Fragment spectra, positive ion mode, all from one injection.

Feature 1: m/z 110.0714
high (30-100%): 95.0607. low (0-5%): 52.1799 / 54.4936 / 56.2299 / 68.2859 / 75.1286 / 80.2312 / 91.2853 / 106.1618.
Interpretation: Ion formula probably C5H8N3+. A better scan would help confirm this. Observed at 8.7 min. Collision energy 35.

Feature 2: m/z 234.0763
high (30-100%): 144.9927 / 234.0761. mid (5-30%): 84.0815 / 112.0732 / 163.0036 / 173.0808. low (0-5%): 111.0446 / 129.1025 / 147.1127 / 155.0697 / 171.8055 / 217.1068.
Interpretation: Tentatively C[N+](C)(CCO)CCCS(=O)(=O)[O-] (C7H17NO4S, [M+Na]+). Class: Organic sulfonic acids and derivatives. Observed at 8.8 min. Collision energy 35.
Ranked candidates for C7H17NO4S [M+Na]+: C[N+](C)(CCO)CCCS(=O)(=O)[O-] (58%); other (42%)
Peak formulas, by exact mass: 84.0815: C5H10N+; 112.0732: C4H11NNaO+; 144.9927: C3H6NaO3S+ (C4H11NO lost); 163.0036: C3H8NaO4S+ (C4H9N lost); 234.0761: C7H17NNaO4S+ (precursor)

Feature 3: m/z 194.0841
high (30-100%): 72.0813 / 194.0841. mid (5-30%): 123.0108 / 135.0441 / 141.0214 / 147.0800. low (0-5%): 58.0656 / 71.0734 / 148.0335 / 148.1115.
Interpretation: Ion formula probably C7H16NO3S+. Observed at 8.9 min. Collision energy 35.
Peak formulas, by exact mass: 72.0813: C4H10N+; 123.0108: C3H7O3S+ (C4H9N lost); 194.0841: C7H16NO3S+ (precursor)

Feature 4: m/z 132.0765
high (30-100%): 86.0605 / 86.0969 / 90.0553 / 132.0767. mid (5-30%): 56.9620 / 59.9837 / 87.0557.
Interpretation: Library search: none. No confident formula. Neutral losses: CH3NO to 87.0557. By mass alone: 90.0553 C3H8NO2+, 87.0557 C3H7N2O+, 86.0605 C4H8NO+. Observed at 9.0 min. Collision energy 35.

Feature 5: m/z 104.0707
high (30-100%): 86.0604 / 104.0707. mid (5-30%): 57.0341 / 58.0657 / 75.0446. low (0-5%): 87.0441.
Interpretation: Tentatively 3-aminoisobutanoic acid, CC(CN)C(=O)O (C4H9NO2, [M+H]+). Observed at 9.0 min. Collision energy 35.
Ranked candidates for C4H9NO2 [M+H]+: 3-aminoisobutanoic acid, CC(CN)C(=O)O (62%); other (38%)
Peak formulas, by exact mass: 57.0341: C3H5O+ (CH5NO lost); 58.0657: C3H8N+ (CH2O2 lost); 75.0446: C3H7O2+ (CH3N lost); 86.0604: C4H8NO+ (H2O lost); 104.0707: C4H10NO2+ (precursor)

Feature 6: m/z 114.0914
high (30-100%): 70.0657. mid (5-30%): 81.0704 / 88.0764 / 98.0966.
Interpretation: Likely formula C6H11NO ([M+H]+, ion C6H12NO+). Observed at 9.1 min. Collision energy 35.
Ranked candidates for C6H13NO2 [M+H-H2O]+: 4-(2-Hydroxyethyl)morpholine, OCCN1CCOCC1 (10%); other (90%)
Peak formulas, by exact mass: 70.0657: C4H8N+ (C2H4O lost); 88.0764: C4H10NO+ (C2H2 lost)

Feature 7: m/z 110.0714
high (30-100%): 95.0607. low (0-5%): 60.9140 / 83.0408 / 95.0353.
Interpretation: Ion formula probably C5H8N3+. A better scan would help confirm this. Observed at 9.1 min. Collision energy 35.

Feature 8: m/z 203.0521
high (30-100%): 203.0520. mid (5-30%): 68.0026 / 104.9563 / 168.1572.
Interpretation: Ion formula probably C6H12NaO6+. Another ion of the same compound would help confirm this. Observed at 9.2 min. Collision energy 35.

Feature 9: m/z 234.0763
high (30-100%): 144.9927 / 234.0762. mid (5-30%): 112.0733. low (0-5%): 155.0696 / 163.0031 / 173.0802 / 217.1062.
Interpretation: Likely formula C7H17NO4S ([M+Na]+, ion C7H17NNaO4S+). Class: Organic sulfonic acids and derivatives. Observed at 9.2 min. Collision energy 35.
Ranked candidates for C7H17NO4S [M+Na]+: C[N+](C)(CCO)CCCS(=O)(=O)[O-] (32%); other (68%)
Peak formulas, by exact mass: 112.0733: C4H11NNaO+; 144.9927: C3H6NaO3S+ (C4H11NO lost); 163.0031: C3H8NaO4S+ (C4H9N lost); 234.0762: C7H17NNaO4S+ (precursor)

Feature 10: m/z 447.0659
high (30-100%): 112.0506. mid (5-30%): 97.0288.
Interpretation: [M+H]+ of C11H20N4O11P2; probably Cdp-ethanolamine, NCCOP(=O)(O)OP(=O)(O)OCC1OC(n2ccc(N)nc2=O)C(O)C1O or a near isomer. Class: Pyrimidine nucleotides. Observed at 9.2 min. Collision energy 35.
Ranked candidates for C11H20N4O11P2 [M+H]+: Cdp-ethanolamine, NCCOP(=O)(O)OP(=O)(O)OCC1OC(n2ccc(N)nc2=O)C(O)C1O (50%); NCCOP(=O)(OCC1OC(n2ccc(N)nc2=O)C(O)C1O)OP(=O)(O)O (4%); other (46%)
Peak formulas, by exact mass: 97.0288: C5H5O2+; 112.0506: C4H6N3O+

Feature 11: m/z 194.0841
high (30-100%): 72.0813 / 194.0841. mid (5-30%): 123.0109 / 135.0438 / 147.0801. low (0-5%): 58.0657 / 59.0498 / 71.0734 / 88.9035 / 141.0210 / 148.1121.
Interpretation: Ion formula probably C7H16NO3S+. Observed at 9.3 min. Collision energy 35.
Peak formulas, by exact mass: 72.0813: C4H10N+; 123.0109: C3H7O3S+ (C4H9N lost); 194.0841: C7H16NO3S+ (precursor)

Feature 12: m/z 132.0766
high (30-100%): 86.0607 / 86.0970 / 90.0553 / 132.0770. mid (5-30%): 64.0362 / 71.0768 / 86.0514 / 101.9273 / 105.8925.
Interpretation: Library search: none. No confident formula. By mass alone: 90.0553 C3H8NO2+, 86.0607 C4H8NO+. The spectrum may be mixed. Observed at 9.4 min. Collision energy 35.

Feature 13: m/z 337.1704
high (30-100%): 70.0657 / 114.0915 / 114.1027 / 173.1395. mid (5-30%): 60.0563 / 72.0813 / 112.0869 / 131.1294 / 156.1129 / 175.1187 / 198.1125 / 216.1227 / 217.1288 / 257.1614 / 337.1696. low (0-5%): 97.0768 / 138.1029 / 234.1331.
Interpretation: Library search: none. No confident formula. By mass alone: 173.1395 C7H17N4O+, 156.1129 C7H14N3O+, 131.1294 C5H15N4+, 114.1027 C5H12N3+, 114.0915 C6H12NO+, 112.0869 C5H10N3+, 72.0813 C4H10N+, 70.0657 C4H8N+. Observed at 9.4 min. Collision energy 35.

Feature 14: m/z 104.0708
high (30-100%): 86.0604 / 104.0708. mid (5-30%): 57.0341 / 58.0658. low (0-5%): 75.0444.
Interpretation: Tentatively 3-aminoisobutanoic acid, CC(CN)C(=O)O (C4H9NO2, [M+H]+). Observed at 9.4 min. Collision energy 35.
Ranked candidates for C4H9NO2 [M+H]+: 3-aminoisobutanoic acid, CC(CN)C(=O)O (62%); other (38%)
Peak formulas, by exact mass: 57.0341: C3H5O+ (CH5NO lost); 58.0658: C3H8N+ (CH2O2 lost); 86.0604: C4H8NO+ (H2O lost); 104.0708: C4H10NO2+ (precursor)

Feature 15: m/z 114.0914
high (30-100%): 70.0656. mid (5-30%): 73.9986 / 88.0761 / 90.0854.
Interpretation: Ion formula probably C6H12NO+. Observed at 9.4 min. Collision energy 35.
Ranked candidates for C6H11NO [M+H]+: 2,4,5-trimethyl-2,5-dihydro-1,3-oxazole, CC1=NC(C)OC1C (14%); other (86%)
Peak formulas, by exact mass: 70.0656: C4H8N+ (C2H4O lost); 88.0761: C4H10NO+ (C2H2 lost)

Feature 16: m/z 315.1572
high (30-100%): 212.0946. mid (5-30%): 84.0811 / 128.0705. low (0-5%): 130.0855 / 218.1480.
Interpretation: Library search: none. Candidate ion formulas, none certain: C13H24N4O3P+ (77% of fragment height). By mass alone: 84.0811 C5H10N+. Observed at 9.4 min. Collision energy 35.

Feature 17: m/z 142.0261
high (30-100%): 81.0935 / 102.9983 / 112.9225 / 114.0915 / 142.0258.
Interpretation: Ion formula probably C2H9NO4P+. Much of the strong signal is not assigned to this ion. Observed at 9.5 min. Collision energy 35.

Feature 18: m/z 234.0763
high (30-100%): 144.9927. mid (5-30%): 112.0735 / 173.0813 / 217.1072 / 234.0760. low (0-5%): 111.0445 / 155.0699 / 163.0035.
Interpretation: Tentatively C[N+](C)(CCO)CCCS(=O)(=O)[O-] (C7H17NO4S, [M+Na]+). Class: Organic sulfonic acids and derivatives. Observed at 9.6 min. Collision energy 35.
Ranked candidates for C7H17NO4S [M+Na]+: C[N+](C)(CCO)CCCS(=O)(=O)[O-] (59%); other (41%)
Peak formulas, by exact mass: 112.0735: C4H11NNaO+; 144.9927: C3H6NaO3S+ (C4H11NO lost); 163.0035: C3H8NaO4S+ (C4H9N lost); 234.0760: C7H17NNaO4S+ (precursor)

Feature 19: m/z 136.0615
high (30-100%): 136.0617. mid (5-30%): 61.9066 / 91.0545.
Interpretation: Ion formula probably C5H6N5+. A better scan would help confirm this. The spectrum may be mixed. Observed at 9.6 min. Collision energy 35.

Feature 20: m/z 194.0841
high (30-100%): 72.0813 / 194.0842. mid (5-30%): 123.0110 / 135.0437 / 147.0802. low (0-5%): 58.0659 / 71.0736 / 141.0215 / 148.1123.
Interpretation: Ion formula probably C7H16NO3S+. Observed at 9.7 min. Collision energy 35.
Peak formulas, by exact mass: 72.0813: C4H10N+; 123.0110: C3H7O3S+ (C4H9N lost); 194.0842: C7H16NO3S+ (precursor)

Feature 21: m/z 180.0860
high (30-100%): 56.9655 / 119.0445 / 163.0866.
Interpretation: Ion formula probably C6H14NO5+. A better scan would help confirm this. Much of the strong signal is not assigned to this ion. The spectrum may be mixed. Observed at 9.7 min. Collision energy 35.

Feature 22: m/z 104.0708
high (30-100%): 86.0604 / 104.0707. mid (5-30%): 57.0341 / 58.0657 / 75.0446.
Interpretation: Tentatively 3-aminoisobutanoic acid, CC(CN)C(=O)O (C4H9NO2, [M+H]+). Observed at 9.8 min. Collision energy 35.
Ranked candidates for C4H9NO2 [M+H]+: 3-aminoisobutanoic acid, CC(CN)C(=O)O (62%); other (38%)
Peak formulas, by exact mass: 57.0341: C3H5O+ (CH5NO lost); 58.0657: C3H8N+ (CH2O2 lost); 75.0446: C3H7O2+ (CH3N lost); 86.0604: C4H8NO+ (H2O lost); 104.0707: C4H10NO2+ (precursor)

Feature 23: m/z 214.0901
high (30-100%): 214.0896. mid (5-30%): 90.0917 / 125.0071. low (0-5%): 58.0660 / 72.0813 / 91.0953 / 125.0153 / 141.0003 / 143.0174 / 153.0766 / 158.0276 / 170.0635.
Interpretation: Ion formula probably C7H18NO4S+. What was isolated is the M+2 isotope of that ion. Observed at 9.9 min. Collision energy 35.

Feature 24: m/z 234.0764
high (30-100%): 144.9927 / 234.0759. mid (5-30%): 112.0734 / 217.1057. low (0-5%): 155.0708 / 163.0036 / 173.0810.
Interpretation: Tentatively C[N+](C)(CCO)CCCS(=O)(=O)[O-] (C7H17NO4S, [M+Na]+). Class: Organic sulfonic acids and derivatives. Observed at 10.0 min. Collision energy 35.
Ranked candidates for C7H17NO4S [M+Na]+: C[N+](C)(CCO)CCCS(=O)(=O)[O-] (59%); other (41%)
Peak formulas, by exact mass: 112.0734: C4H11NNaO+; 144.9927: C3H6NaO3S+ (C4H11NO lost); 163.0036: C3H8NaO4S+ (C4H9N lost); 234.0759: C7H17NNaO4S+ (precursor)

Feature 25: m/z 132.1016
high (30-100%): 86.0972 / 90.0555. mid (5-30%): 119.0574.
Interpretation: Likely formula C6H13NO2 ([M+H]+, ion C6H14NO2+). Class: Carboxylic acids and derivatives. The spectrum may be mixed. Observed at 10.1 min. Collision energy 35.
Ranked candidates for C6H13NO2 [M+H]+: 2-(propan-2-ylamino)propanoic acid, CC(C)NC(C)C(=O)O (12%); 2-[methyl(propan-2-yl)amino]acetic acid, CC(C)N(C)CC(=O)O (6%); Leucine, CC(C)CC(N)C(=O)O (5%); Isoleucine, CCC(C)C(N)C(=O)O (4%); other (73%)
Peak formulas, by exact mass: 86.0972: C5H12N+ (CH2O2 lost); 90.0555: C3H8NO2+ (C3H6 lost)

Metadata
Source: Mus musculus
Acquired on: Thermo Q Exactive Orbitrap
Genotype: Akita diabetic dam
Material: fetal heart
Treatment: 13C-glucose infusion of dam for 3 hours
Time: embryonic day 12
Health: diabetic pregnancy (hyperglycemic)
Sample: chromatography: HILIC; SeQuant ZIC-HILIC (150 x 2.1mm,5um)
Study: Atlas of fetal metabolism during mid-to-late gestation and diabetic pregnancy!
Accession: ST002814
